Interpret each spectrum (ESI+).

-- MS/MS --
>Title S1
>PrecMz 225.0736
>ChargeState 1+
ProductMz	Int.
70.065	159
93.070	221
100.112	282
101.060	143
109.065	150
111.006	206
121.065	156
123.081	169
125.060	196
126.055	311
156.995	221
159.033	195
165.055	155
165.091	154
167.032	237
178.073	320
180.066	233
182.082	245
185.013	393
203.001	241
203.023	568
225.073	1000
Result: Small ions: 125.060 C7H9O2+, 109.065 C7H9O+, 101.060 C5H9O2+, 93.070 C7H9+, 70.065 C4H8N+. No formula scored well. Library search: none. Retention 0.8 min.

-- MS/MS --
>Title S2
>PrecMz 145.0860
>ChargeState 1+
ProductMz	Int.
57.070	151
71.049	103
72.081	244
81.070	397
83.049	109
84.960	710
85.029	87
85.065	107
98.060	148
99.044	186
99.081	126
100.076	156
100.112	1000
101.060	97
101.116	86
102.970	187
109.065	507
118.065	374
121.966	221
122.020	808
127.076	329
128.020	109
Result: Likely formula C7H12O3 ([M+H]+, ion C7H13O3+). Some main peaks are unassigned, so the spectrum may be mixed. Retention 1.0 min.

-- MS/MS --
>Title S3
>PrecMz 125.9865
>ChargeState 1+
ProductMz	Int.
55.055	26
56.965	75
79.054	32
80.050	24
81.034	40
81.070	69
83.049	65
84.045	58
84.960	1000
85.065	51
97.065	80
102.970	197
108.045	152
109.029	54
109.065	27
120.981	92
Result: Reads as calcium adduct ion (CaC3H4NO2+). Retention 0.6 min.

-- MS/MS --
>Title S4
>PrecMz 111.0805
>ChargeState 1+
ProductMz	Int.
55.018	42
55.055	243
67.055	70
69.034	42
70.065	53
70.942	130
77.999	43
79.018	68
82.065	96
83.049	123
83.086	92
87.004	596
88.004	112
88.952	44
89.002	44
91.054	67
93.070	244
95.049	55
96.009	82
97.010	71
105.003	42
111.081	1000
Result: Ion formula probably C7H11O+. Retention 1.1 min.

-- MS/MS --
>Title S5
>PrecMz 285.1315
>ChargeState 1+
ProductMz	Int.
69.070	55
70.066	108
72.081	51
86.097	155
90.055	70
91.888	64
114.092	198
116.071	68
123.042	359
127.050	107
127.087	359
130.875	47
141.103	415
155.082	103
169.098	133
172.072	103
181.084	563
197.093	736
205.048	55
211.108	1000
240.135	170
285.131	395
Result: Small ions: 169.098 C8H13N2O2+, 155.082 C7H11N2O2+, 141.103 C7H13N2O+, 127.087 C6H11N2O+, 127.050 C5H7N2O2+, 116.071 C5H10NO2+, 114.092 C6H12NO+, 90.055 C3H8NO2+, 86.097 C5H12N+, 72.081 C4H10N+, 70.066 C4H8N+, 69.070 C5H9+. No formula scored well. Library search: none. Retention 1.1 min.

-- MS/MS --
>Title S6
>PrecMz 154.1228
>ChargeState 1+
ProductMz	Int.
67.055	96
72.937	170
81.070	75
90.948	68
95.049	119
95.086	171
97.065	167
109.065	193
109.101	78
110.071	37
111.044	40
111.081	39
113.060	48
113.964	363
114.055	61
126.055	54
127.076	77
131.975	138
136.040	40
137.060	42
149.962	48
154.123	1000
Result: The ion is C9H16NO+. Retention 0.9 min.

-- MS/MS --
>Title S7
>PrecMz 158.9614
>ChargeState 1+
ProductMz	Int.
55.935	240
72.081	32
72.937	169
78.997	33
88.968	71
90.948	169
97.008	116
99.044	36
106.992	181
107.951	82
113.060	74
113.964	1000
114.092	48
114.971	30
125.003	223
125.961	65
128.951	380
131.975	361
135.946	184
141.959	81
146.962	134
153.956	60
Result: Reads as inorganic or metal-containing ion. Retention 0.9 min.

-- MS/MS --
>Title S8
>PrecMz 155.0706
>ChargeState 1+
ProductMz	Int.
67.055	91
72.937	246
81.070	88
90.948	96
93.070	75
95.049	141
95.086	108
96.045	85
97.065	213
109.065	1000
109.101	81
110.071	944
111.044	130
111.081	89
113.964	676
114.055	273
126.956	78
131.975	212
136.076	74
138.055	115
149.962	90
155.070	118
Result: Ion formula probably C8H11O3+. Retention 0.5 min.

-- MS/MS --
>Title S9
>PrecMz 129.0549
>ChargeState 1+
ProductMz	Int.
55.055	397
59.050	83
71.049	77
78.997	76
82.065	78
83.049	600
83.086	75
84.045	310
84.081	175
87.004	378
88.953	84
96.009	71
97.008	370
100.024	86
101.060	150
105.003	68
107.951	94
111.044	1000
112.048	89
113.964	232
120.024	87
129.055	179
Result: Precursor loses H2O to 111.044, CO to 101.060, CH2O2 to 83.049, C2H2O3 to 55.055. Small ions: 111.044 C6H7O2+, 101.060 C5H9O2+, 84.045 C4H6NO+, 83.049 C5H7O+, 71.049 C4H7O+, 59.050 C3H7O+, 55.055 C4H7+. No formula scored well. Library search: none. Retention 0.9 min.

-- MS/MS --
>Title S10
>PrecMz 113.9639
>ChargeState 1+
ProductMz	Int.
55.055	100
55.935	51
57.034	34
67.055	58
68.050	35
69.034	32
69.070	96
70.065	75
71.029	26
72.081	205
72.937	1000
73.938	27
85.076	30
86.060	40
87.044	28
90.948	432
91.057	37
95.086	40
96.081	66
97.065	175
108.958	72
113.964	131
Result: Reads as iron adduct ion (FeC2H4NO+). Retention 0.7 min.

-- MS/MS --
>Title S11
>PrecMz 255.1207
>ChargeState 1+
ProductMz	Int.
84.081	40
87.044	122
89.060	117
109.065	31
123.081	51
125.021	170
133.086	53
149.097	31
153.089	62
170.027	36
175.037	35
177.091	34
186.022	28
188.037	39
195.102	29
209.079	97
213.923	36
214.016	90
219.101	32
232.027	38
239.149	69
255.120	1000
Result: Precursor loses 2 H2O to 219.101, C2H6O to 209.079. Small ions: 133.086 C6H13O3+, 89.060 C4H9O2+, 87.044 C4H7O2+, 84.081 C5H10N+. No formula scored well. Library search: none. Retention 1.1 min.

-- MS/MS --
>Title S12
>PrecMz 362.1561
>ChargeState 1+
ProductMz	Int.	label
70.029	99	C3H4NO+
70.066	40
72.081	71	C4H10N+
84.081	102	C5H10N+
86.097	1000	C5H12N+
87.100	99
88.039	269	C3H6NO2+
130.050	161	C5H8NO3+
132.102	224	C6H14NO2+
142.050	41	C6H8NO3+
157.061	105	C6H9N2O3+
158.045	153	C6H8NO4+
159.076	38
185.056	319	C7H9N2O4+
201.124	209	C9H17N2O3+
203.067	107	C7H11N2O5+
213.087	44	C9H13N2O4+
215.139	69	C10H19N2O3+
231.061	233	C8H11N2O6+
243.134	78	C11H19N2O4+
247.129	39
298.140	49	C13H20N3O5+ loss of CH2O2 + H2O
Result: Likely formula C14H23N3O8 ([M+H]+, ion C14H24N3O8+). Class: Polypeptides. Retention 0.7 min.
Chance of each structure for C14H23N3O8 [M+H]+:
  Asp-Asp-Ile, CCC(C)C(NC(=O)C(CC(=O)O)NC(=O)C(N)CC(=O)O)C(=O)O, p=0.15
  Asp-Asp-Leu, CC(C)CC(NC(=O)C(CC(=O)O)NC(=O)C(N)CC(=O)O)C(=O)O, p=0.14
  something else, p=0.71

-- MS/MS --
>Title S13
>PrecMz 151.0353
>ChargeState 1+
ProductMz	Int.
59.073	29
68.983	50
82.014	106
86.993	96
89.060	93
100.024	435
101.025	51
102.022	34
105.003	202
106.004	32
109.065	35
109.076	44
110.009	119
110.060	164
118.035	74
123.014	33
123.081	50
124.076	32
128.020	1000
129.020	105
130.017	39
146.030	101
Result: Reads as magnesium adduct ion (MgC5H7N2O2+). Retention 1.0 min.

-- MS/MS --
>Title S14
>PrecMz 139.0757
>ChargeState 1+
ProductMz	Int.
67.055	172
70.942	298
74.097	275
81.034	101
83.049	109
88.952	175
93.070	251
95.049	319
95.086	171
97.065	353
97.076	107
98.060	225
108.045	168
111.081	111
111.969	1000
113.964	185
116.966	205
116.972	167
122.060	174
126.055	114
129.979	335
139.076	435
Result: Ion formula probably C8H11O2+. Another ion of the same compound would help confirm this. Retention 0.8 min.

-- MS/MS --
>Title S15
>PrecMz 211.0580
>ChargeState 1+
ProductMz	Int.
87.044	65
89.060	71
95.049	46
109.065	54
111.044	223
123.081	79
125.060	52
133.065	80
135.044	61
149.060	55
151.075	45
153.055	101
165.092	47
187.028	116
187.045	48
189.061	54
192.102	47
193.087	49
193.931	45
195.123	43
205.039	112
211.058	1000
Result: Small ions: 125.060 C7H9O2+, 111.044 C6H7O2+, 109.065 C7H9O+, 95.049 C6H7O+, 89.060 C4H9O2+, 87.044 C4H7O2+. No formula scored well. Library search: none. Retention 0.9 min.

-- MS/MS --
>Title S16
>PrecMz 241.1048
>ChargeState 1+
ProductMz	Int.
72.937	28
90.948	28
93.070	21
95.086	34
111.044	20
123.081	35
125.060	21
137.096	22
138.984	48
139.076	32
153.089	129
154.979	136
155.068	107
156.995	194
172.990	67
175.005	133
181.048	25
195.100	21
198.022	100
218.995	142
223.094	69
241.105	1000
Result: Ion formula probably C10H18NaO5+. This spectrum alone may not be enough to confirm it. Retention 0.8 min.

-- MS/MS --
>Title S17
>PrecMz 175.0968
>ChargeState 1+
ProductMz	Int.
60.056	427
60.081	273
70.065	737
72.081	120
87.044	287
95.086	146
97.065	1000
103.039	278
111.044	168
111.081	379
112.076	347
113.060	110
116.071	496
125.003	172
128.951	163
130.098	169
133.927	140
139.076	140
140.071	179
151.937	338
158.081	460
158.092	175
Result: Precursor loses 2 H2O to 139.076, CH2O2 + H2O to 111.081. Small ions: 158.092 C6H12N3O2+, 130.098 C5H12N3O+, 116.071 C5H10NO2+, 113.060 C6H9O2+, 112.076 C6H10NO+, 111.081 C7H11O+, 103.039 C4H7O3+, 97.065 C6H9O+, 95.086 C7H11+, 87.044 C4H7O2+, 72.081 C4H10N+, 70.065 C4H8N+. No formula scored well. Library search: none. Retention 0.4 min.

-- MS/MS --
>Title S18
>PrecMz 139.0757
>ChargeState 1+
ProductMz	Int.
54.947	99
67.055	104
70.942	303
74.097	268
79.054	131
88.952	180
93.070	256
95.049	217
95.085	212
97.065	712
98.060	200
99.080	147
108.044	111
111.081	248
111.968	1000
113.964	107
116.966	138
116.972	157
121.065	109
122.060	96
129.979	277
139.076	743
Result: The ion is C8H11O2+. This scan alone may not settle the call. Retention 1.1 min.

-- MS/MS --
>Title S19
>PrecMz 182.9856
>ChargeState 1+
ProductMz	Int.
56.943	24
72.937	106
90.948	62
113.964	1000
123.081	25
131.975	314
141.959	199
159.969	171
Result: Reads as inorganic or metal-containing ion. Retention 0.7 min.

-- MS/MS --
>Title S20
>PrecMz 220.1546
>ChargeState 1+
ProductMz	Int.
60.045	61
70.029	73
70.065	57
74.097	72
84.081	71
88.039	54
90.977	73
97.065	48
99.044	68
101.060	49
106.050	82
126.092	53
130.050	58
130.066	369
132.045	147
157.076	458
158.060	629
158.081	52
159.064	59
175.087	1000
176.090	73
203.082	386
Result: The ion is C10H22NO4+. This scan alone may not settle the call. Some main peaks are unassigned, so the spectrum may be mixed. Retention 0.4 min.

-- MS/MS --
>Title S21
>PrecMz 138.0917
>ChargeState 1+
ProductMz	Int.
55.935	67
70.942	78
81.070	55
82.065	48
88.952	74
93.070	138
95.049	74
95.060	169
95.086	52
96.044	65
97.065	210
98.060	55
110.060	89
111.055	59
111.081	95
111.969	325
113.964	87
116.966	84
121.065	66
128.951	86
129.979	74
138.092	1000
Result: The ion is C8H12NO+. This scan alone may not settle the call. Retention 0.7 min.

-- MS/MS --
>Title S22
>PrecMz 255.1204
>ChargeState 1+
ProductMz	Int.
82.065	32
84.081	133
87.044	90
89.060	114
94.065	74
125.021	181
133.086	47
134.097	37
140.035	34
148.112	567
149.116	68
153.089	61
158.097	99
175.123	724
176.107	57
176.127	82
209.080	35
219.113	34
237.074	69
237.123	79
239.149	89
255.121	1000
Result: Small ions: 158.097 C11H12N+, 148.112 C10H14N+, 134.097 C9H12N+, 133.086 C6H13O3+, 94.065 C6H8N+, 89.060 C4H9O2+, 87.044 C4H7O2+, 84.081 C5H10N+. No formula scored well. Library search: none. Retention 0.8 min.

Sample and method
Organism or sample type: Mus musculus
Instrument: Q Exactive
Sample metadata: treatment: mono-colonized with Bacteroides uniformis; material: feces
Project: Mono-Colonized GF Reporter Mice
Tags: Germ-free, Mouse
